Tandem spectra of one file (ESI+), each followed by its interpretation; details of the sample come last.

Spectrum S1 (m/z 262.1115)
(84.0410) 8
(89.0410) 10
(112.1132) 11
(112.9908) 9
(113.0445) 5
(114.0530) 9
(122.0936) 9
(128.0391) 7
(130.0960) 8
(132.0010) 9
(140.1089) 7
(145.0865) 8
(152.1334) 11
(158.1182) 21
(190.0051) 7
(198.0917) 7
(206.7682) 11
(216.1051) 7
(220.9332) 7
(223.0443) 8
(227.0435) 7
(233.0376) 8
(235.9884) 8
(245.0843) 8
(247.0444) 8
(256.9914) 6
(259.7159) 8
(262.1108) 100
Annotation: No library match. Formula: undetermined. Precursor loses NH3 to 245.0843, CH2O2 to 216.1051. Fragments with one fitting formula: 158.1182 C8H16NO2+, 145.0865 C7H13O3+. Retention time: 2.0 min.

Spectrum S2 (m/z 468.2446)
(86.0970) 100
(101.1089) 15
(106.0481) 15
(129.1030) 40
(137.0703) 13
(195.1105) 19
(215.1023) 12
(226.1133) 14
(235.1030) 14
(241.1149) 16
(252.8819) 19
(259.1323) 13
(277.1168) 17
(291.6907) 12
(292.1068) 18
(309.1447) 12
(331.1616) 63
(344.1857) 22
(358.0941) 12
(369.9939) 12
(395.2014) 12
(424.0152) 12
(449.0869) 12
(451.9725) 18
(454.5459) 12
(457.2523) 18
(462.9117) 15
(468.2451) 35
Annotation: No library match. Formula: undetermined. Fragments with one fitting formula: 129.1030 C6H13N2O+, 86.0970 C5H12N+. Retention time: 2.1 min.

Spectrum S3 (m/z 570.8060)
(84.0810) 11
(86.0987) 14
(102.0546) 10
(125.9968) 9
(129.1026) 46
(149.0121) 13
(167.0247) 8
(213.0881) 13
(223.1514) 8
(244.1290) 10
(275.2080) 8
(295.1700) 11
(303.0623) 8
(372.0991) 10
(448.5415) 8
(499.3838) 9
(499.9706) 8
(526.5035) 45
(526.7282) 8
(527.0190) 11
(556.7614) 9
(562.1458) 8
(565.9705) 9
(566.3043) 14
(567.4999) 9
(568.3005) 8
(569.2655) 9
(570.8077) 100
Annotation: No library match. Formula: undetermined. Fragments with one fitting formula: 129.1026 C6H13N2O+, 102.0546 C4H8NO2+, 84.0810 C5H10N+. Retention time: 2.1 min.

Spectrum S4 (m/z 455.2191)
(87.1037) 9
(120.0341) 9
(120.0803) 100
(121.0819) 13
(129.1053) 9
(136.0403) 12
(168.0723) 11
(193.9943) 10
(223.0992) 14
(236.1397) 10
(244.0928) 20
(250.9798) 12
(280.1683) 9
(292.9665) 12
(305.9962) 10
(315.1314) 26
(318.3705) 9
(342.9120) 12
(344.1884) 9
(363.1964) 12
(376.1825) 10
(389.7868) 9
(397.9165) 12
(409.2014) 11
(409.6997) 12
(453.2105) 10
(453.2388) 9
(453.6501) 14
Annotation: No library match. Formula: undetermined. Fragments with one fitting formula: 120.0803 C8H10N+. Retention time: 2.5 min.

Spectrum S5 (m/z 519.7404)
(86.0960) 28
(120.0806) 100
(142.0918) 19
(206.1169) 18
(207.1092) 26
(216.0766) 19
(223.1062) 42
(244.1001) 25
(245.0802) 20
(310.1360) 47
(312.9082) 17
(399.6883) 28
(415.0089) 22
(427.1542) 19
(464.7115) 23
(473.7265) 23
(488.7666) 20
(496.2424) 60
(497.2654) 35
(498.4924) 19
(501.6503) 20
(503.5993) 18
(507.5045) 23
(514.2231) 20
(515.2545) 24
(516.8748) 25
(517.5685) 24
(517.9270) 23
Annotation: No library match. Formula: undetermined. Fragments with one fitting formula: 120.0806 C8H10N+, 86.0960 C5H12N+. Retention time: 2.5 min.

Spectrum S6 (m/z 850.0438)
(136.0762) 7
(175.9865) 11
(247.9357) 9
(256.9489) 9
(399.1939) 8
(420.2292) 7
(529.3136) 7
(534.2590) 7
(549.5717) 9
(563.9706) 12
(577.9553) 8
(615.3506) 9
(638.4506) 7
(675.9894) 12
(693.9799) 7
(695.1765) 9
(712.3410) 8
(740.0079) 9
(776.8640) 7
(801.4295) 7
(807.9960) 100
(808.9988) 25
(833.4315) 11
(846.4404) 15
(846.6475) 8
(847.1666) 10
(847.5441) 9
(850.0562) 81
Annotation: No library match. Formula: undetermined. Precursor loses C3H6 to 807.9960. Fragments with one fitting formula: 136.0762 C8H10NO+. Retention time: 3.2 min.

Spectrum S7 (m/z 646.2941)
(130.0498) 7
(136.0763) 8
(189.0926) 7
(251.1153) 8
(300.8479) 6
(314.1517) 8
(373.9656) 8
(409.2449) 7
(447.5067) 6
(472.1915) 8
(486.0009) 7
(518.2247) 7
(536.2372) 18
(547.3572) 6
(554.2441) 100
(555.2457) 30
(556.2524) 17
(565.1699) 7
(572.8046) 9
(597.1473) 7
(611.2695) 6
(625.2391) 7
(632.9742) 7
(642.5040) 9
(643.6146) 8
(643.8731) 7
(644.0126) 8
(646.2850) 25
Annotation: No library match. Formula: undetermined. Fragments with one fitting formula: 136.0763 C8H10NO+, 130.0498 C5H8NO3+. Retention time: 3.5 min.

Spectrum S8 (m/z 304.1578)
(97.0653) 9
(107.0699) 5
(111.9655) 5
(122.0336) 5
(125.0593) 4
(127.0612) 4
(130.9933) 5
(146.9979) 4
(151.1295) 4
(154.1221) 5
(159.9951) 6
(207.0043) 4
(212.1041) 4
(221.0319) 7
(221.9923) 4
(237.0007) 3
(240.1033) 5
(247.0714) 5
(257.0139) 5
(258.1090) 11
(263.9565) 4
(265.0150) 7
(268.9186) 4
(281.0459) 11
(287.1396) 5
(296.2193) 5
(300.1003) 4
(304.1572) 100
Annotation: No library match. Formula: undetermined. Fragments with one fitting formula: 107.0699 C4H11O3+, 97.0653 C6H9O+. Retention time: 3.6 min.

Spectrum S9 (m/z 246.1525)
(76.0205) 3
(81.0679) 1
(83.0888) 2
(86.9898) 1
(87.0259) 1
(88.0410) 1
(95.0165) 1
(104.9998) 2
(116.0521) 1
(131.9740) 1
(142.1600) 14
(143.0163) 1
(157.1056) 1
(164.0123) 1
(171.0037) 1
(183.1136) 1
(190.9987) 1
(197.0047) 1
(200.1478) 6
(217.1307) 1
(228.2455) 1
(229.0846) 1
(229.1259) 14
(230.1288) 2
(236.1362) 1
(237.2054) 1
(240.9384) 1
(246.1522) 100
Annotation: Ion formula C12H24NO2S+; adduct and structure open. This scan alone may not settle the call. (p = 0.96). Retention time: 4.4 min.
Annotated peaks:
246.1522: C12H24NO2S+ (precursor)
229.1259: C12H21O2S+ (loss of NH3)
200.1478: C11H22NS+ (loss of CH2O2)
157.1056: C9H17S+ (loss of C3H7NO2)
142.1600: C9H20N+ (loss of C3H4O2S)
116.0521: C5H10NS+ (loss of C7H14O2)
104.9998: C3H5O2S+ (loss of C9H19N)
95.0165: C2H7O2S+ (loss of C10H17N)
87.0259: C4H7S+ (loss of C8H17NO2)
86.9898: C3H3OS+ (loss of C9H21NO)

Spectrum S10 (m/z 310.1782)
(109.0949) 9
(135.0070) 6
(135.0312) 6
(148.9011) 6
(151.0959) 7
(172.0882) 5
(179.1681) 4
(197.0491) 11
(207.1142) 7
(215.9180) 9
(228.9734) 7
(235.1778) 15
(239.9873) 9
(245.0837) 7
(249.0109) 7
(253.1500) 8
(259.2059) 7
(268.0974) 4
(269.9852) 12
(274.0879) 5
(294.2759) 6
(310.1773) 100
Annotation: Ion formula probably C18H25NNaO2+. Another ion of the same compound would help confirm this. Retention time: 6.4 min.

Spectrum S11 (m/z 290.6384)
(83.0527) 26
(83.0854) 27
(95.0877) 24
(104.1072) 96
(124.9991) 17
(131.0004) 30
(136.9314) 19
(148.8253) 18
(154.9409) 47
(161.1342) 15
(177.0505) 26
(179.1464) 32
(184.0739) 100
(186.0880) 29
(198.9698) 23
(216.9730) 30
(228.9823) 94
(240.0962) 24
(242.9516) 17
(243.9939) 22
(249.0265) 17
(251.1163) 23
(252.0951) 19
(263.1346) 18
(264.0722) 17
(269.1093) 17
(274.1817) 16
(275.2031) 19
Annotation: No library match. Formula: undetermined. Fragments with one fitting formula: 83.0854 C6H11+. Retention time: 6.5 min.

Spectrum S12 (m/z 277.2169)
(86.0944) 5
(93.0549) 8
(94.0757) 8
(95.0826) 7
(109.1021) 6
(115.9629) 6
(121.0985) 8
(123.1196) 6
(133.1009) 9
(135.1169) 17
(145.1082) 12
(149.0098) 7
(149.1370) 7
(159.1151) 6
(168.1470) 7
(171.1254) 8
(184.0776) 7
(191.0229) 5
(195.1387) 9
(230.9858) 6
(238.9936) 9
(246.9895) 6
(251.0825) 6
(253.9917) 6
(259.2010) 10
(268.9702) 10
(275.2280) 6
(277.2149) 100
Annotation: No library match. Formula: undetermined. Fragments with one fitting formula: 135.1169 C10H15+, 133.1009 C10H13+. Retention time: 6.7 min.

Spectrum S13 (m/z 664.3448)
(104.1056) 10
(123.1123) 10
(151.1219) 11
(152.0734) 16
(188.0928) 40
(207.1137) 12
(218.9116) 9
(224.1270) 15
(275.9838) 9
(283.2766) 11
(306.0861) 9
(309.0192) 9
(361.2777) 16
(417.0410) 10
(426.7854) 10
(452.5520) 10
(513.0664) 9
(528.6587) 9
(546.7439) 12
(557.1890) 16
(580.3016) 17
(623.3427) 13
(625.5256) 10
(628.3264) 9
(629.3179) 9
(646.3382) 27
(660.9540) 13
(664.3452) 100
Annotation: Ion formula probably C31H55NO12P+. This scan alone may not settle the call. Retention time: 6.7 min.

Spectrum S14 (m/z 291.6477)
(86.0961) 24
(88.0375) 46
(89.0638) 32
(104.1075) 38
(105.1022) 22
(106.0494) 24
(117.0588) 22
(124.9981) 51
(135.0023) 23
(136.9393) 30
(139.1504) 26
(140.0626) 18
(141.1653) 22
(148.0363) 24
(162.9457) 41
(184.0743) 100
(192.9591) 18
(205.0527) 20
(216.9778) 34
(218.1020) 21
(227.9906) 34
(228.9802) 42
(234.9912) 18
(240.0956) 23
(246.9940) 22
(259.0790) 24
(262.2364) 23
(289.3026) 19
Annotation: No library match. Formula: undetermined. Fragments with one fitting formula: 86.0961 C5H12N+. Retention time: 6.8 min.

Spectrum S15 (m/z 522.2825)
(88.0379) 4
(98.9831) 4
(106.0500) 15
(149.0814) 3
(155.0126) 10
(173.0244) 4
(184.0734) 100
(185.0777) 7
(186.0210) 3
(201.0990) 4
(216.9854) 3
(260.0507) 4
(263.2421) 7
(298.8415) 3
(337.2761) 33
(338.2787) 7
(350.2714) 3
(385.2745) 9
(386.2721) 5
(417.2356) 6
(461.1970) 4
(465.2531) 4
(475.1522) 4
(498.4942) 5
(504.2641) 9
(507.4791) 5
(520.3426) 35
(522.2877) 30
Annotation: Tentatively the lipid LPS 18:2 (C24H44NO9P, [M+H]+). This scan alone may not settle the call. (p = 0.67). Retention time: 6.9 min.
Annotated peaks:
522.2877: C24H45NO9P+ (precursor)
184.0734: C5H15NO4P+
106.0500: C3H8NO3+

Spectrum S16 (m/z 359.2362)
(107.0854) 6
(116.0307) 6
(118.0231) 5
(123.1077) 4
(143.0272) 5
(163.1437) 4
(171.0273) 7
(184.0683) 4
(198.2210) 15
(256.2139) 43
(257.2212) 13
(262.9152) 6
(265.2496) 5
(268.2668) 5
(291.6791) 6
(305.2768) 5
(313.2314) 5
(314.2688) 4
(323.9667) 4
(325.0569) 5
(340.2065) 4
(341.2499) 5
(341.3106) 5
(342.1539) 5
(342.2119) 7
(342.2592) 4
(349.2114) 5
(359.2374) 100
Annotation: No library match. Formula: undetermined. Precursor loses CH2O2 to 313.2314. Fragments with one fitting formula: 163.1437 C7H19N2O2+, 107.0854 C8H11+. Retention time: 7.6 min.

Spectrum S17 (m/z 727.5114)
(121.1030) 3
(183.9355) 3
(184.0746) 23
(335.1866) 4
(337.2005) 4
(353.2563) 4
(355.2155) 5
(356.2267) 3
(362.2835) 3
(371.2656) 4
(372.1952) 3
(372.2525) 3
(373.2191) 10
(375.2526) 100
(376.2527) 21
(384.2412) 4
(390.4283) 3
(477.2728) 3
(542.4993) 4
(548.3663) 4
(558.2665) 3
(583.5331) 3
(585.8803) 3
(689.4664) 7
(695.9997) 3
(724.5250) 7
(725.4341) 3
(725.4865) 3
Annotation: Ion formula probably C42H72NaO8+. This scan alone may not settle the call. (p = 0.90). Retention time: 8.3 min.
Annotated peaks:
375.2526: C23H35O4+
373.2191: C17H34NaO7+
337.2005: C19H29O5+

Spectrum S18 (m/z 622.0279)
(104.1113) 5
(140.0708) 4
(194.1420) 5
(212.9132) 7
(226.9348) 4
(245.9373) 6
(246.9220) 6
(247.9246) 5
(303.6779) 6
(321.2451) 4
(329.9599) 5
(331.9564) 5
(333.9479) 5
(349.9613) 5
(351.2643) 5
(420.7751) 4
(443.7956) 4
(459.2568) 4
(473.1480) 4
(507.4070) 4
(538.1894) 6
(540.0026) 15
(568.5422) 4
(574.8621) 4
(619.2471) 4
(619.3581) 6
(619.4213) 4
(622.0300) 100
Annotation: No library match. Formula: undetermined. Fragments with one fitting formula: 140.0708 C7H10NO2+. Retention time: 8.3 min.

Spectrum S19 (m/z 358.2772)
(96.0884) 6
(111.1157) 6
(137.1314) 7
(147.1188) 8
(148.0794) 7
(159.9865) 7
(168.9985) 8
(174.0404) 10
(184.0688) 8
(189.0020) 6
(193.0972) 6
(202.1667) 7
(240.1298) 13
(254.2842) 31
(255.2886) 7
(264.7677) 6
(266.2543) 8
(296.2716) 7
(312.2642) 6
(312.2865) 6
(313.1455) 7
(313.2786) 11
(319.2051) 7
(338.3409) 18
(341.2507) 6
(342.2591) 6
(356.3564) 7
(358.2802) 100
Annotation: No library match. Formula: undetermined. Precursor loses NH3 to 341.2507. Retention time: 9.1 min.

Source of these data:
Sample origin: Mus musculus
Mass spectrometer: maXis
Preparation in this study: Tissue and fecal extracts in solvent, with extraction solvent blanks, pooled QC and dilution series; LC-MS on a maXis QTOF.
Treatment: control with PIC
Material: small intestine
Data set: CalTech murine model autism study
Tags: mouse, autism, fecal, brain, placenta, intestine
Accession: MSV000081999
